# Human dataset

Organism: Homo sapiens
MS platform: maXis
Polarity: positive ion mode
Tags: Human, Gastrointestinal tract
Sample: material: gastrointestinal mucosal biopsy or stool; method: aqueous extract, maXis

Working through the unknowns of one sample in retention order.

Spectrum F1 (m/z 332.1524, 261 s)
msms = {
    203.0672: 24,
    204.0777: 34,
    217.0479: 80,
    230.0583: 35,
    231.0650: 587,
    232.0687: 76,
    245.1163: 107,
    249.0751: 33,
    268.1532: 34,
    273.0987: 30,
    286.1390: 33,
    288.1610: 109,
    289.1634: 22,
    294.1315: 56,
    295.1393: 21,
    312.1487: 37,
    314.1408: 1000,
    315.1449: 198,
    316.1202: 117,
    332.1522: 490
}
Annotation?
Precursor loses H2O to 314.1408, CO2 to 288.1610.

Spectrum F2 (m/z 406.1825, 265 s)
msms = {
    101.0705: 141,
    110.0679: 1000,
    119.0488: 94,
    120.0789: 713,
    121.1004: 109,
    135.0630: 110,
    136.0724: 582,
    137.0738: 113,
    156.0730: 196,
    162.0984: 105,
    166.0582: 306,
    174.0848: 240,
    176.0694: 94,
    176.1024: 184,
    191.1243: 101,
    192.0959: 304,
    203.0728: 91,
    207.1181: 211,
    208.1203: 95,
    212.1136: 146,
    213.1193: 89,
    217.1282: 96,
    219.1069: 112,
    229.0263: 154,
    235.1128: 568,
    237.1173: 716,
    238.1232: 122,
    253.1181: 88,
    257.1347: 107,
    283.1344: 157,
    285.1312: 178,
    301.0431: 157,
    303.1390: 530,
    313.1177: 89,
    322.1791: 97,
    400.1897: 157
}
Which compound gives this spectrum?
Fragments with one fitting formula: 174.0848 C6H12N3O3+, 121.1004 C9H13+, 101.0705 C4H9N2O+.

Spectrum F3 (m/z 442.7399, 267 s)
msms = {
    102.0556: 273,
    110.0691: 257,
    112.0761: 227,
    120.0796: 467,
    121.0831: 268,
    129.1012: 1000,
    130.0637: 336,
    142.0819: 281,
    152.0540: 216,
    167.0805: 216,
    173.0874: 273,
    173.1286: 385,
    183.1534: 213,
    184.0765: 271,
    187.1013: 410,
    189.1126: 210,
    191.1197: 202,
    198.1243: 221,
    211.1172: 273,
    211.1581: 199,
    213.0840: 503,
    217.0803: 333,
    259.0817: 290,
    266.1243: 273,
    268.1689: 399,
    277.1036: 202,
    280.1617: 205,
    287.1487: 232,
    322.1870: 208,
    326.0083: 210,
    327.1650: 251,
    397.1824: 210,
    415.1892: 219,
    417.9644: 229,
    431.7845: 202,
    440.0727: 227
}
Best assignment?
Fragments with one fitting formula: 112.0761 C6H10NO+, 102.0556 C4H8NO2+.

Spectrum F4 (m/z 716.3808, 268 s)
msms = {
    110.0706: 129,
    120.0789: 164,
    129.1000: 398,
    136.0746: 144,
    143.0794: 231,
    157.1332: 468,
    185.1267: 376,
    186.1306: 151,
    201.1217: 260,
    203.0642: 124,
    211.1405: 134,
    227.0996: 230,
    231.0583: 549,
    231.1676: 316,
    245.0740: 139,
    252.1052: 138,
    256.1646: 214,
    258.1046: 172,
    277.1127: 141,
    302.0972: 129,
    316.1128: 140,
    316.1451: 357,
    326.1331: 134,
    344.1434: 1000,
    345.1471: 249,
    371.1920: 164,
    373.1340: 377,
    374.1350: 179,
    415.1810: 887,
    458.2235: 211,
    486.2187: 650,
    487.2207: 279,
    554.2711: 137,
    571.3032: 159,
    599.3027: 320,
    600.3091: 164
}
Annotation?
No confident match or formula.

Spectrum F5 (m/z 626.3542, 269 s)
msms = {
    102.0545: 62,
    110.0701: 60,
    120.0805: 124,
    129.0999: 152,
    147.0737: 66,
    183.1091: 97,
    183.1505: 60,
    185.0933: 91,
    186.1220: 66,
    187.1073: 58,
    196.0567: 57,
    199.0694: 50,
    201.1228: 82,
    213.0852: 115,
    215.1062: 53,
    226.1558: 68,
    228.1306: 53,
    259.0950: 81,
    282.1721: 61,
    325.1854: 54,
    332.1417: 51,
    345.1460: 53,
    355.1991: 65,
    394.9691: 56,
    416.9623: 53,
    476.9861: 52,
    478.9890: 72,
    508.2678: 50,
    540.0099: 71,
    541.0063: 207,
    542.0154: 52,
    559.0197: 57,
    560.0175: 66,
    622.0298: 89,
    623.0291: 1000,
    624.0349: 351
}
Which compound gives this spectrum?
Fragments with one fitting formula: 102.0545 C4H8NO2+.

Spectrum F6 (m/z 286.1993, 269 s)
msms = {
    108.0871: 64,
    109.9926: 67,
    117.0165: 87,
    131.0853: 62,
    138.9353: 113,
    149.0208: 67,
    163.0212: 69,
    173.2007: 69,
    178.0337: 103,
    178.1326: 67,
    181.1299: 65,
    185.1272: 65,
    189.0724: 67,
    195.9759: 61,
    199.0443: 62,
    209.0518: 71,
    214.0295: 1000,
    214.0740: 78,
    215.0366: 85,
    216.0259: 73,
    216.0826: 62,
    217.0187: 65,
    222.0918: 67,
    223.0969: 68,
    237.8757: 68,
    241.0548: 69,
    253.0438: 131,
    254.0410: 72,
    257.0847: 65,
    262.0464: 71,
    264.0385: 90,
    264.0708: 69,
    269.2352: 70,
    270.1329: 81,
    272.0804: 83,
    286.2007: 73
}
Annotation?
Not annotated.

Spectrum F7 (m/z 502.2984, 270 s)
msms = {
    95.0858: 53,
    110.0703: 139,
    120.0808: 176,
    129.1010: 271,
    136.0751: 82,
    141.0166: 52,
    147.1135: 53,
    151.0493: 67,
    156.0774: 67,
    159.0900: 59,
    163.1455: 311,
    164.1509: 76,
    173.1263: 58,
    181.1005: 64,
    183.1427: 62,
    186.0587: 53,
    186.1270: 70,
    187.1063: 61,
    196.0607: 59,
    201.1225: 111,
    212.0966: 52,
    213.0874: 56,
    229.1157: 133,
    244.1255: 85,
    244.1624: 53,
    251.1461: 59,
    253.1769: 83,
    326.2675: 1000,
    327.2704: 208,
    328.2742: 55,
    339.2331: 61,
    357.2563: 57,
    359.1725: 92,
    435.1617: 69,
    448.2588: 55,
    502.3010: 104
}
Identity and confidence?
Precursor loses C6H8O6 to 326.2675. Fragments with one fitting formula: 95.0858 C7H11+.

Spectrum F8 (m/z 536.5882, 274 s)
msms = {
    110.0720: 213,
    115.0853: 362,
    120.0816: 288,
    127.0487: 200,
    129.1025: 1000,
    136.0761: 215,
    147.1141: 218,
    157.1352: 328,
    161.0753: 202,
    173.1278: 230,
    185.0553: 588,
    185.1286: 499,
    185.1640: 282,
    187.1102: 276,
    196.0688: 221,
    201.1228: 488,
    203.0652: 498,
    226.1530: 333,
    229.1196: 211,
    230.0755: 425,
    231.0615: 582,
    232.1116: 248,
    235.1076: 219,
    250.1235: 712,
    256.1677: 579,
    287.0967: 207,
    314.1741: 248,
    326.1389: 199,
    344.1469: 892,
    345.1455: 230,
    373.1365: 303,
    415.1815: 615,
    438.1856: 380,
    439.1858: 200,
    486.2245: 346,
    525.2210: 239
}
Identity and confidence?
Fragments with one fitting formula: 115.0853 C5H11N2O+.

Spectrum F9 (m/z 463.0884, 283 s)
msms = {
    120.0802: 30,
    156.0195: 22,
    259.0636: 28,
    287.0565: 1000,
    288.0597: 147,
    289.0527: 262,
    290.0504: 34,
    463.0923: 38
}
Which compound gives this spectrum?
C21H20ClN2O8+; most likely C21H19ClN2O8 as [M+H]+. No structure assigned. Confidence 0.74.
Annotated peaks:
287.0565 = C15H12ClN2O2+
289.0527 = C18H10ClN2+
463.0923 = precursor
Possible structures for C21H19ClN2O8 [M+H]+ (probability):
Oxazepam glucuronide, O=C1Nc2ccc(Cl)cc2C(c2ccccc2)=NC1OC1OC(C(=O)O)C(O)C(O)C1O, p=26%
something else, p=74%

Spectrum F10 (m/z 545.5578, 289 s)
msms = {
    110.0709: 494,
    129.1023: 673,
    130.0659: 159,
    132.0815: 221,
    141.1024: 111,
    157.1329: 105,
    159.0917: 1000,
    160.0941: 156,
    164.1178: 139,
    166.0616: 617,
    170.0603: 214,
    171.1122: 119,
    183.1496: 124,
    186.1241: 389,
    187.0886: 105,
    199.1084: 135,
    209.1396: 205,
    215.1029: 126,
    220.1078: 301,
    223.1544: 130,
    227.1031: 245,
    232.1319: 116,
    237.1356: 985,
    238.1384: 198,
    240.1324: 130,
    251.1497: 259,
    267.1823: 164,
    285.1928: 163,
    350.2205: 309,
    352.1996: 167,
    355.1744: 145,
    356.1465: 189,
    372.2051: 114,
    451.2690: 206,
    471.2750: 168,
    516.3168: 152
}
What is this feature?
Fragments with one fitting formula: 141.1024 C7H13N2O+.

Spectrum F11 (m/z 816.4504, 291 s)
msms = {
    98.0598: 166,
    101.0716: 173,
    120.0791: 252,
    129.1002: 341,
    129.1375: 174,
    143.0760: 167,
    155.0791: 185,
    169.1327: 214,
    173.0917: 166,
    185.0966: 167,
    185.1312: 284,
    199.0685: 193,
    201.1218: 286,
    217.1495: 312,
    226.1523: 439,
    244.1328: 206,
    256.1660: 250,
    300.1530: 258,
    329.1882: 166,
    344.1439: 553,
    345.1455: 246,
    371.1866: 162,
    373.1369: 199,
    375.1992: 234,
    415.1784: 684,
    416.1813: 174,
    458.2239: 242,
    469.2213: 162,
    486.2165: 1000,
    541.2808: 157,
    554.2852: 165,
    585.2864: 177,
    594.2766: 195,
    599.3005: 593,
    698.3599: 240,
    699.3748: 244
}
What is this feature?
Fragments with one fitting formula: 129.1375 C7H17N2+, 101.0716 C4H9N2O+.

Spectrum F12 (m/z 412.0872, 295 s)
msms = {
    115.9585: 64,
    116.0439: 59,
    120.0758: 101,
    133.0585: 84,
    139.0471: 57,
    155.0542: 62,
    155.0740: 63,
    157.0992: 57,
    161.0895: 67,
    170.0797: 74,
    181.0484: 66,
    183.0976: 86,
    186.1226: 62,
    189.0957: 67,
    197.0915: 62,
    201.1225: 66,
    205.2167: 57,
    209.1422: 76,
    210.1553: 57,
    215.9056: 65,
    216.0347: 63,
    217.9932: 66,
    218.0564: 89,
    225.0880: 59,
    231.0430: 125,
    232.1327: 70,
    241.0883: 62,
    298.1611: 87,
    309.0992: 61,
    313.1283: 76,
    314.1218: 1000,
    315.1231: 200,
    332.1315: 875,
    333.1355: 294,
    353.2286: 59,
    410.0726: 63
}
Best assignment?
Precursor loses SO3 to 332.1315. Fragments with one fitting formula: 161.0895 C6H13N2O3+.

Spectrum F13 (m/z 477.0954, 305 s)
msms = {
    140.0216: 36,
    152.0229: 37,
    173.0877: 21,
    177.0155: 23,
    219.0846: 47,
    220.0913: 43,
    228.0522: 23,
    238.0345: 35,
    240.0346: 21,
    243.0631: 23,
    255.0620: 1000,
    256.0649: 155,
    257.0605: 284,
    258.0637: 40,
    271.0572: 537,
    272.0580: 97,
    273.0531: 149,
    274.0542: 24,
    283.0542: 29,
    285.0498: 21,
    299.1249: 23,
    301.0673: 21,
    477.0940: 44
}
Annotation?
Ranked ion formulas (unconfirmed): C21H21N2O9S+, score 0.12.

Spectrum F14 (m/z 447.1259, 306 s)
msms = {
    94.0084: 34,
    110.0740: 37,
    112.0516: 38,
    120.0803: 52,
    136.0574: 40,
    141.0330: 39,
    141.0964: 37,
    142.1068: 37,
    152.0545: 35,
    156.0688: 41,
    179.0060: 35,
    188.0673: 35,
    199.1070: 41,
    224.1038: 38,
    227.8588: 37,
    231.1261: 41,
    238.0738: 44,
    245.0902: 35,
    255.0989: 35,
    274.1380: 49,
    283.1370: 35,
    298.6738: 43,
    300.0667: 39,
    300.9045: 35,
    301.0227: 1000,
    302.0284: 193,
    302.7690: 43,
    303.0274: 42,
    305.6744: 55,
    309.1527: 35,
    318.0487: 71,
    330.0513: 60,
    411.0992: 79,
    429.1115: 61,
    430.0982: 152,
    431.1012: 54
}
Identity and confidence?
Precursor loses NH3 to 430.0982. Ranked ion formulas (unconfirmed): C17H23N2O12+, score 0.20.

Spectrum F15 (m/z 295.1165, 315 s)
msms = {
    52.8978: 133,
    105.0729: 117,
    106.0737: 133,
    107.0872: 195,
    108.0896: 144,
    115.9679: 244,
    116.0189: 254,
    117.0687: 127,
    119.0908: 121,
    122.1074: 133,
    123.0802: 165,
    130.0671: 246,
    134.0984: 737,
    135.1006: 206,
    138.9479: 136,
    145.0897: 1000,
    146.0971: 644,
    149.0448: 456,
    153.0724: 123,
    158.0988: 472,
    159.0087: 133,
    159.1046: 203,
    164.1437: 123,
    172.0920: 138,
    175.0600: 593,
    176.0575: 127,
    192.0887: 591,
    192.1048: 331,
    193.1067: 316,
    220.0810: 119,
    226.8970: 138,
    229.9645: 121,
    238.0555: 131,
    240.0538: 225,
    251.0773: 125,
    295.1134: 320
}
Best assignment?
Unknown.

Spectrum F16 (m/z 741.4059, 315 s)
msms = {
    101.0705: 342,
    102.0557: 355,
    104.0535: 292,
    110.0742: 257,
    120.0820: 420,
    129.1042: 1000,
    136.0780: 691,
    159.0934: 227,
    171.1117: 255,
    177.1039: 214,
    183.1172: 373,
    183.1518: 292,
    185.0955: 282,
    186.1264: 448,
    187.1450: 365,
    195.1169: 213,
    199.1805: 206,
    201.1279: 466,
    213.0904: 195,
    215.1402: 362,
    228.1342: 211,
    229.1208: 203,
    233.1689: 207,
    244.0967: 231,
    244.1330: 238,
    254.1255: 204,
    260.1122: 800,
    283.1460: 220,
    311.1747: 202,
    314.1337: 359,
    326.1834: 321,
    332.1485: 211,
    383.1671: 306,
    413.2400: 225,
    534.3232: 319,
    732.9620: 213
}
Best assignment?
Fragments with one fitting formula: 102.0557 C4H8NO2+, 101.0705 C4H9N2O+.
